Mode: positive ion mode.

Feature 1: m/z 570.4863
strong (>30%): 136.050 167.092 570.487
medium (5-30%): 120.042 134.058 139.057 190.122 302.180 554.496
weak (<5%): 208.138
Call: A weak lead: Cer 35:3;O2, C35H65NO3, [M+Na]+. Another ion of the same compound would help confirm this. Confidence 0.67. Elutes at 645 s.

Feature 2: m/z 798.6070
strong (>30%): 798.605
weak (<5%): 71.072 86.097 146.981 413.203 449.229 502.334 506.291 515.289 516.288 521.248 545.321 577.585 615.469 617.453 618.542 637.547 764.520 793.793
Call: Precursor loses C6H12O6 to 618.542. Small ions: 86.097 C5H12N+. Elutes at 645 s.

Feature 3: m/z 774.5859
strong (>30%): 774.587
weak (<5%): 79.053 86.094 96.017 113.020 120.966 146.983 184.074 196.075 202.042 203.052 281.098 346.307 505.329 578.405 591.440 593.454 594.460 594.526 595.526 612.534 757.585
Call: Precursor loses C6H10O5 to 612.534. Small ions: 79.053 C6H7+. Elutes at 646 s.

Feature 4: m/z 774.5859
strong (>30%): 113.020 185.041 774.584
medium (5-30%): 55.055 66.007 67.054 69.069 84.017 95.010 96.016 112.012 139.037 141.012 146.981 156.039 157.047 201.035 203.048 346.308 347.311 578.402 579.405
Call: Small ions: 67.054 C5H7+, 55.055 C4H7+. Elutes at 646 s.

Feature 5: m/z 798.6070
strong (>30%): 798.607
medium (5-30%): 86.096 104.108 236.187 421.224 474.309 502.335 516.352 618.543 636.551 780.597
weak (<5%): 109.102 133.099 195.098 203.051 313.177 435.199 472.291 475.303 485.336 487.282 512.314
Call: Precursor loses H2O to 780.597, C6H10O5 to 636.551, C6H12O6 to 618.543. Small ions: 109.102 C8H13+, 86.096 C5H12N+. Elutes at 647 s.

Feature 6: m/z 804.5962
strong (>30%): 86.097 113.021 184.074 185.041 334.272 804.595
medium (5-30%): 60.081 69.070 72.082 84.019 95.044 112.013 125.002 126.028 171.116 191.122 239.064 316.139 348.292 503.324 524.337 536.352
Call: Small ions: 171.116 C13H15+, 86.097 C5H12N+, 69.070 C5H9+, 60.081 C3H10N+. Elutes at 647 s.

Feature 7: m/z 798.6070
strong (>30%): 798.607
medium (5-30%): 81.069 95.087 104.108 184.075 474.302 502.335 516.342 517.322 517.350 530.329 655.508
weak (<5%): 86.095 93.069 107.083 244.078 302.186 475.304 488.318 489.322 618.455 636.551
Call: Precursor loses C6H10O5 to 636.551. Small ions: 93.069 C7H9+, 81.069 C6H9+. Elutes at 648 s.

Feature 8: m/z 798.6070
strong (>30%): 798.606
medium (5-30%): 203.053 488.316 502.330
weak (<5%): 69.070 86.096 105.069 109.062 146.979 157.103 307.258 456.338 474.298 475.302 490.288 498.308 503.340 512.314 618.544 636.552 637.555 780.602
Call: Precursor loses C6H10O5 to 636.552, C6H12O6 to 618.544. A weak lead: HexCer 37:0;O4, C43H85NO10, [M+Na]+. Confidence 0.58. Elutes at 649 s.

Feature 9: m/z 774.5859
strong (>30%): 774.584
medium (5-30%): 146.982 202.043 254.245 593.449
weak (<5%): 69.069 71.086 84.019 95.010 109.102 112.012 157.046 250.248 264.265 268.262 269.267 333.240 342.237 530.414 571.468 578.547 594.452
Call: Small ions: 109.102 C8H13+, 71.086 C5H11+, 69.069 C5H9+. Elutes at 650 s.

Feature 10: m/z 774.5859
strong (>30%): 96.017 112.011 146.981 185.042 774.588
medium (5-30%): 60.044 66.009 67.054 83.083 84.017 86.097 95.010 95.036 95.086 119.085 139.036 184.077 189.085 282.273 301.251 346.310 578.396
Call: Small ions: 119.085 C9H11+, 95.086 C7H11+, 86.097 C5H12N+, 67.054 C5H7+, 60.044 C2H6NO+. Elutes at 650 s.

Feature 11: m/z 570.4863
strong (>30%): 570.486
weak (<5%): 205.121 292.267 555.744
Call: Ion formula probably C35H65NNaO3+. Another ion of the same compound would help confirm this. Elutes at 650 s.

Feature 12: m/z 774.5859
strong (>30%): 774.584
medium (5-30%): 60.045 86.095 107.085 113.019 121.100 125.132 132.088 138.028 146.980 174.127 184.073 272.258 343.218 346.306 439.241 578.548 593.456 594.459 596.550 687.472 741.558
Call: Small ions: 174.127 C12H16N+, 125.132 C9H17+, 107.085 C8H11+, 60.045 C2H6NO+. Elutes at 651 s.

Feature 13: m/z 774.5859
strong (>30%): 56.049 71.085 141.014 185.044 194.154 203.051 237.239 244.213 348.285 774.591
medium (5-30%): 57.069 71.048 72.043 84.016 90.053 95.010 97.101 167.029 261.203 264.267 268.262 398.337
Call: Small ions: 97.101 C7H13+, 71.085 C5H11+, 57.069 C4H9+, 56.049 C3H6N+. Elutes at 651 s.

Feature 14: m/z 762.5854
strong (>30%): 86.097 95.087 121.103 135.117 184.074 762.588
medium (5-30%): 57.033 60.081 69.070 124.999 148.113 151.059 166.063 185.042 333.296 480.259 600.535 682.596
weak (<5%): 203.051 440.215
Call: Small ions: 148.113 C10H14N+, 135.117 C10H15+, 86.097 C5H12N+, 69.070 C5H9+, 60.081 C3H10N+, 57.033 C3H5O+. Elutes at 652 s.

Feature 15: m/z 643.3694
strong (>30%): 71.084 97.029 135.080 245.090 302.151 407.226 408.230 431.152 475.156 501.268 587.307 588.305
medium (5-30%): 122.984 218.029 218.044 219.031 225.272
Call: Precursor loses C4H8 to 587.307. Small ions: 97.029 C5H5O2+. Elutes at 653 s.

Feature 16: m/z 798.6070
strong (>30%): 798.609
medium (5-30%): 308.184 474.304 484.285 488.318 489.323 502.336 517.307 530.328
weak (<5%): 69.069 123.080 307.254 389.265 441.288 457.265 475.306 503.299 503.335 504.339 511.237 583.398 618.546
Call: Precursor loses C6H12O6 to 618.546. Small ions: 69.069 C5H9+. Elutes at 653 s.

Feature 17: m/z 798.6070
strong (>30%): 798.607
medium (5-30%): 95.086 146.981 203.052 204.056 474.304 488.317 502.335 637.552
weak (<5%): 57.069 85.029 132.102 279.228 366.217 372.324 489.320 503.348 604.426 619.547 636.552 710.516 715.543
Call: Precursor loses C6H10O5 to 636.552. Fragments: 488.317 C23H47NNaO8+, 203.052 C6H12NaO6+, 132.102 C6H14NO2+, 95.086 C7H11+. Ion formula probably C43H85NNaO10+. Confidence 0.58. Elutes at 654 s.

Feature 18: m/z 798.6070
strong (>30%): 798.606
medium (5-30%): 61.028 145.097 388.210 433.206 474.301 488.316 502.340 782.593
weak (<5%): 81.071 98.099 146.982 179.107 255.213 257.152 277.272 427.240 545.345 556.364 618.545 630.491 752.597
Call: Precursor loses C6H12O6 to 618.545. Small ions: 145.097 C6H13N2O2+, 81.071 C6H9+, 61.028 C2H5O2+. Elutes at 655 s.

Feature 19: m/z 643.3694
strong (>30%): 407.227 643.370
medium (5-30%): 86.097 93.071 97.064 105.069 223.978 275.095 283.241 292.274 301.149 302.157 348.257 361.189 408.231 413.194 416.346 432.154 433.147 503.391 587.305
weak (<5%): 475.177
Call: Precursor loses C4H8 to 587.305. Small ions: 86.097 C5H12N+. Elutes at 655 s.

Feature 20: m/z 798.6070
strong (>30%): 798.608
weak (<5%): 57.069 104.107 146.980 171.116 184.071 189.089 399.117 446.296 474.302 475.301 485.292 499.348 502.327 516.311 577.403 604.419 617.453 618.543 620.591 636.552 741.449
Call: Precursor loses C6H10O5 to 636.552, C6H12O6 to 618.543. Small ions: 171.116 C13H15+, 104.107 C5H14NO+, 57.069 C4H9+. Elutes at 656 s.

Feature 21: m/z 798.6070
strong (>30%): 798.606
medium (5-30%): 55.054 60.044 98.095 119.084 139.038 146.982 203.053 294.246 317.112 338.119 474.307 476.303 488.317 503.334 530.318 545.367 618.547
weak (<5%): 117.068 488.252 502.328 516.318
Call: Small ions: 60.044 C2H6NO+, 55.054 C4H7+. Elutes at 656 s.

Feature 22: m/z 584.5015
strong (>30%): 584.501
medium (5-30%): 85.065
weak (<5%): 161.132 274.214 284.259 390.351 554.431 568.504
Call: Small ions: 161.132 C12H17+, 85.065 C5H9O+. Elutes at 659 s.

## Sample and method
Source: Tunicata
MS platform: 6545 Q-TOF LC/MS
Preparation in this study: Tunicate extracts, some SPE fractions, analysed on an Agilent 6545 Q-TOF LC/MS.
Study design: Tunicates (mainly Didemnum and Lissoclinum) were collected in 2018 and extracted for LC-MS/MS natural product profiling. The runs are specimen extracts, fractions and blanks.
Method: Agilent 6545 Q-TOF LC/MS
Material: tunicate
Project: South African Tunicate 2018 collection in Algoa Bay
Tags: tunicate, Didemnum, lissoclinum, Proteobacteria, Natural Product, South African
